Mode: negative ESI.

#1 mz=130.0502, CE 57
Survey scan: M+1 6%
Major, 30-100%:
88.040 [C3H6NO2- loss of C2H2O]
Minor, 0-10%:
59.980, 130.050 [precursor]
Assignment: Composition C5H8NO3-; not identified further. A better scan would help confirm this. Retention time: 1.3 min.
Ranked candidates for C5H9NO3 [M-H]-: N-acetylalanine, CC(=O)NC(C)C(=O)O 20%; N-Acetyl-beta-alanine, CC(=O)NCCC(=O)O 7%; something else 73%

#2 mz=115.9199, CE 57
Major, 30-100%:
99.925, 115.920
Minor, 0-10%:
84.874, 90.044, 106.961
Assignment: Likely inorganic or metal-containing ion. Retention time: 1.2 min.

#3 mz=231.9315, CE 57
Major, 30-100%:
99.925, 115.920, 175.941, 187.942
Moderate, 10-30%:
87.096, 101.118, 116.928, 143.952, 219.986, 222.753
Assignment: Likely inorganic or metal-containing ion. Retention time: 1.1 min.

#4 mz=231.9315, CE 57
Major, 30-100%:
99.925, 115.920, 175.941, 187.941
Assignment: Likely inorganic or metal-containing ion. Retention time: 1.2 min.

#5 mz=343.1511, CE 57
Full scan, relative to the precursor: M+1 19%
Major, 30-100%:
116.071 [C5H10NO2-], 299.160 [C14H23N2O5- loss of CO2]
Moderate, 10-30%:
80.878, 95.904, 154.075, 192.013 [C5H6NO7-], 343.150 [precursor]
Assignment: Tentative composition C15H23N2O7-. Retention time: 1.2 min.

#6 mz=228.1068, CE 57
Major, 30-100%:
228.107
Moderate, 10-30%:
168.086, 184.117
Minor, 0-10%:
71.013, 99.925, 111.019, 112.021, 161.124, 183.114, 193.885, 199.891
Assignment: Tentative composition C10H15N2O4-. What was isolated is the M+1 isotope of that ion. Retention time: 1.1 min.

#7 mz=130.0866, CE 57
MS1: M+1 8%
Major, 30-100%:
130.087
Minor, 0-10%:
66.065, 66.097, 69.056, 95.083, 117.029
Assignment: Tentative composition C6H12NO2-. Retention time: 1.1 min.

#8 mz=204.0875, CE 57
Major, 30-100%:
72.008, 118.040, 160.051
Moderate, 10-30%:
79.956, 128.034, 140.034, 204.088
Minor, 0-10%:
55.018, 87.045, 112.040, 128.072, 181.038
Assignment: Composition C8H14NO5-; not identified further. Much of the strong signal is not assigned to this ion. The spectrum may be mixed. Retention time: 1.2 min.

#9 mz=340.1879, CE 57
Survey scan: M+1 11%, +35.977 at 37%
Major, 30-100%:
340.188 [precursor]
Moderate, 10-30%:
116.071 [C5H10NO2-], 130.086 [C6H12NO2-]
Minor, 0-10%:
124.077 [C7H10NO-], 146.820, 209.095 [C15H13O-], 238.963, 296.198 [C15H26N3O3- loss of CO2]
Assignment: Ion C16H26N3O5-, likely [M-H]- of C16H27N3O5; structure open. A better scan would help confirm this. Retention time: 1.1 min.

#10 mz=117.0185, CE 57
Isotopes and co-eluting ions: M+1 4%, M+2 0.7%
Major, 30-100%:
73.029 [C3H5O2- loss of CO2]
Moderate, 10-30%:
99.008 [C4H3O3- loss of H2O], 99.925, 117.019 [precursor]
Assignment: [M-H]- of C4H6O4, probably Succinic acid, O=C(O)CCC(=O)O. Retention time: 1.2 min.
Ranked candidates for C4H6O4 [M-H]-: Succinic acid, O=C(O)CCC(=O)O 74%; something else 26%

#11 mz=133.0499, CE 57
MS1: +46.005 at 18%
Major, 30-100%:
72.992 [C2HO3- loss of C3H8O], 87.044 [C4H7O2- loss of CH2O2], 115.920, 133.049 [precursor]
Assignment: Tentative composition C5H9O4-. Retention time: 1.1 min.

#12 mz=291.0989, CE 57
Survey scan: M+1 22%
Major, 30-100%:
88.040 [C3H6NO2-], 203.118 [C12H15N2O- loss of C2O4], 247.108 [C13H15N2O3- loss of CO2], 291.099 [precursor]
Moderate, 10-30%:
116.050 [C8H6N-], 116.995, 130.065 [C9H8N-], 131.037, 132.045 [C8H6NO-]
Minor, 0-10%:
58.064, 79.956, 132.081 [C9H10N-], 144.044 [C9H6NO-]
Assignment: Tentative composition C14H15N2O5-. Retention time: 1.2 min.

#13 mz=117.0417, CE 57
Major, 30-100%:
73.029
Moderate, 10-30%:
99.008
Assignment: Tentative composition C2H5N4O2-. A better scan would help confirm this. The spectrum may be mixed. Retention time: 1.1 min.
Ranked candidates for C2H6N4O2 [M-H]-: Biurea, NC(=O)NNC(N)=O 18%; something else 82%

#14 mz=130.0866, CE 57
Major, 30-100%:
88.040 [C3H6NO2- loss of C3H6]
Moderate, 10-30%:
130.086 [precursor]
Assignment: Ion C6H12NO2-, likely [M-H]- of C6H13NO2; structure open. A better scan would help confirm this. The spectrum may be mixed. Retention time: 1.3 min.
Ranked candidates for C6H13NO2 [M-H]-: Leucine, CC(C)CC(N)C(=O)O 28%; 2-(propan-2-ylamino)propanoic acid, CC(C)NC(C)C(=O)O 9%; something else 63%

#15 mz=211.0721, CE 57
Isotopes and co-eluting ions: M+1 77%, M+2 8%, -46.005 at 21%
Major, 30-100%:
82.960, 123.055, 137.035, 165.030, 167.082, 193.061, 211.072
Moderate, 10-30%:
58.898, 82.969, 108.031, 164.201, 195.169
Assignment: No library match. Formula: undetermined. Neutral losses: H2O to 193.061, CO2 to 167.082, C2H6O to 165.030. Retention time: 1.2 min.

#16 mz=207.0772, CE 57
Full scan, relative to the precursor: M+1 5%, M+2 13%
Major, 30-100%:
80.964, 164.071 [C9H10NO2- loss of HNCO]
Moderate, 10-30%:
72.008 [C2H2NO2-], 78.918, 79.956, 80.916, 147.044 [C9H7O2- loss of CH4N2O], 162.925
Minor, 0-10%:
116.995, 122.892, 166.991
Assignment: [M-H]- of C10H12N2O3, probably N-carbamoylphenylalanine, NC(=O)NC(Cc1ccccc1)C(=O)O. Class: Carboxylic acids and derivatives. Retention time: 1.2 min.
Ranked candidates for C10H12N2O3 [M-H]-: N-carbamoylphenylalanine, NC(=O)NC(Cc1ccccc1)C(=O)O 76%; something else 24%

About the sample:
Acquired on: Thermo Q Exactive HF hybrid Orbitrap
Dose: 20 µM
Run type: medium control
Material: bacterial growth medium
Medium: Brain Heart Infusion
This injection: chromatography: HILIC; ACQUITY UPLC BEH Amide (150 x 2.1mm,1.7um); sample source: bacterial growth media
Title: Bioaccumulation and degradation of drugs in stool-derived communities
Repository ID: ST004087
